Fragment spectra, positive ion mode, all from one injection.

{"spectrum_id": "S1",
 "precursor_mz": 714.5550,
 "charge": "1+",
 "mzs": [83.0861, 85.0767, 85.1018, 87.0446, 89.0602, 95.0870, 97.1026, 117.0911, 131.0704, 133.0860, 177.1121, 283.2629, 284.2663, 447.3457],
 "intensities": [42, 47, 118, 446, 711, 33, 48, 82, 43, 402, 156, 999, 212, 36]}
Low-mass fragments fit 133.0860 C6H13O3+, 117.0911 C6H13O2+, 89.0602 C4H9O2+, 87.0446 C4H7O2+, 85.1018 C6H13+. No formula scored well. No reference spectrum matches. Retention time: 5.9 min.

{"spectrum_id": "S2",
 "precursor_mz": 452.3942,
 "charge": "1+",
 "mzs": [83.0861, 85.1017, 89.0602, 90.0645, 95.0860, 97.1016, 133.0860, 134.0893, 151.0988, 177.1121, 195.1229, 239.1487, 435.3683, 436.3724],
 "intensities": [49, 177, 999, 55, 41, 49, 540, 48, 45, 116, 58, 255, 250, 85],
 "ion": ["C6H11+", "C6H13+", "", "", "C7H11+", "C7H13+", "", "", "", "", "C8H19O5+", "C10H23O6+", "C24H51O6+ loss of NH3", ""]}
Tentatively CCCCCCCCCCCCCCOCCOCCOCCOCCOCCO or a related isomer (C24H50O6, [M+NH4]+). Class: Organooxygen compounds. Estimated probability 0.54. Retention time: 5.9 min.
Possible structures for C24H50O6 [M+NH4]+ (probability): CCCCCCCCCCCCCCOCCOCCOCCOCCOCCO, p=54%; something else, p=46%

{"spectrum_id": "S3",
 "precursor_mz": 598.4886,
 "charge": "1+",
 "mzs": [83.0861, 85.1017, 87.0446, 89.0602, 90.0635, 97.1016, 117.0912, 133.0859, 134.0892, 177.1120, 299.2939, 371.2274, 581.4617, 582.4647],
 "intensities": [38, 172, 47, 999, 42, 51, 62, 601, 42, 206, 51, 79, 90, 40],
 "ion": ["", "C6H13+", "C4H7O2+", "", "", "C7H13+", "C6H13O2+", "", "", "", "C19H39O2+", "C16H35O9+", "C31H65O9+ loss of NH3", ""]}
Tentatively CCCCCCCCCCCCCCCOCCOCCOCCOCCOCCOCCOCCOCCO or a related isomer (C31H64O9, [M+NH4]+). Class: Organooxygen compounds. Estimated probability 0.68. Retention time: 5.9 min.
Possible structures for C31H64O9 [M+NH4]+ (probability): CCCCCCCCCCCCCCCOCCOCCOCCOCCOCCOCCOCCOCCO, p=68%; something else, p=32%

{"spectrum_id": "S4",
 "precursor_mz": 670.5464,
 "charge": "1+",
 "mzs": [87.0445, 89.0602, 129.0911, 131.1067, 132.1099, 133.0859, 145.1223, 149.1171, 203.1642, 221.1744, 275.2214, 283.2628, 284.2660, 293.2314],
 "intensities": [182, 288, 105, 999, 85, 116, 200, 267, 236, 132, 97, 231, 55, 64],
 "ion": ["C4H7O2+", "", "C7H13O2+", "C7H15O2+", "", "", "C8H17O2+", "C7H17O3+", "C11H23O3+", "C11H25O4+", "C15H31O4+", "C18H35O2+", "", "C15H33O5+"]}
Ion C35H76NO10+, likely [M+NH4]+ of C35H72O10; structure open. Class: Organooxygen compounds. A better scan would help confirm this. Estimated probability 0.81. Retention time: 5.9 min.

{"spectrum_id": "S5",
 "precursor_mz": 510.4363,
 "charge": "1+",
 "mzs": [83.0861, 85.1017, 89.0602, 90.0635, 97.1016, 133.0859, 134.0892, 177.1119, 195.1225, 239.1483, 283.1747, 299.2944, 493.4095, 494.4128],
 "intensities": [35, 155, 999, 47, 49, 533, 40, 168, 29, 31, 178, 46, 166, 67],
 "ion": ["", "C6H13+", "", "", "C7H13+", "", "", "", "", "", "C12H27O7+", "", "C27H57O7+ loss of NH3", ""]}
Tentatively CCCCCCCCCCCCCCCOCCOCCOCCOCCOCCOCCO or a related isomer (C27H56O7, [M+NH4]+). Class: Organooxygen compounds. Estimated probability 0.51. Retention time: 5.9 min.
Possible structures for C27H56O7 [M+NH4]+ (probability): CCCCCCCCCCCCCCCOCCOCCOCCOCCOCCOCCO, p=51%; something else, p=49%

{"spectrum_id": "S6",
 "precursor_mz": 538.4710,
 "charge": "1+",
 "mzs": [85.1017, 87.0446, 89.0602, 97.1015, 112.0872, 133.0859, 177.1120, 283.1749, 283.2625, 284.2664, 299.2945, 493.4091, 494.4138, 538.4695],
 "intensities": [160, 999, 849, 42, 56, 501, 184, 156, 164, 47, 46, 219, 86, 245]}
Low-mass fragments fit 133.0859 C6H13O3+, 112.0872 C5H10N3+, 89.0602 C4H9O2+, 87.0446 C4H7O2+, 85.1017 C6H13+. No formula scored well. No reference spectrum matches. Retention time: 5.9 min.

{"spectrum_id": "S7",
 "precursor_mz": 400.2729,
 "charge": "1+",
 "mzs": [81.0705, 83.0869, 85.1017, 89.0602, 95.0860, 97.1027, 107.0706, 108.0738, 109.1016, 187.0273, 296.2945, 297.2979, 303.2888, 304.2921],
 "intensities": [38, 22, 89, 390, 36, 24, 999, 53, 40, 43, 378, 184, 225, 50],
 "ion": ["", "", "C6H13+", "C4H9O2+", "", "", "C4H11O3+", "", "C8H13+", "C4H11O6S+", "", "", "C18H39O3+ loss of H3NO3S", ""]}
Tentatively 2-(2-tetradecoxyethoxy)ethyl hydrogen sulfate, CCCCCCCCCCCCCCOCCOCCOS(=O)(=O)O or a related isomer (C18H38O6S, [M+NH4]+). Class: Organic sulfuric acids and derivatives. A better scan would help confirm this. Estimated probability 0.55. Retention time: 5.9 min.
Possible structures for C18H38O6S [M+NH4]+ (probability): 2-(2-tetradecoxyethoxy)ethyl hydrogen sulfate, CCCCCCCCCCCCCCOCCOCCOS(=O)(=O)O, p=55%; something else, p=45%

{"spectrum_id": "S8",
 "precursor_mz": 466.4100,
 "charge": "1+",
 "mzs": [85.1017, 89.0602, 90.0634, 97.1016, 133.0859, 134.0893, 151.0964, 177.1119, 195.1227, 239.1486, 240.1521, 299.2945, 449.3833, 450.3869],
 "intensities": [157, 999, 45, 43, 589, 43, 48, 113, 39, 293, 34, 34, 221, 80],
 "ion": ["C6H13+", "", "", "C7H13+", "", "", "C6H15O4+", "", "", "C10H23O6+", "", "", "C25H53O6+ loss of NH3", ""]}
Tentatively CCCCCCCCCCCCCCCOCCOCCOCCOCCOCCO or a related isomer (C25H52O6, [M+NH4]+). Class: Organooxygen compounds. Estimated probability 0.54. Retention time: 5.9 min.
Possible structures for C25H52O6 [M+NH4]+ (probability): CCCCCCCCCCCCCCCOCCOCCOCCOCCOCCO, p=54%; something else, p=46%

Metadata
Listed for the study as a whole: Homo sapiens, environmental samples
Mass spectrometer: Orbitrap (Q-Exactive)
Study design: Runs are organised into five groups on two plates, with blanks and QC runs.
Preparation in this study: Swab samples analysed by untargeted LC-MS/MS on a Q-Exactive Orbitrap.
This injection: material: swab
MassIVE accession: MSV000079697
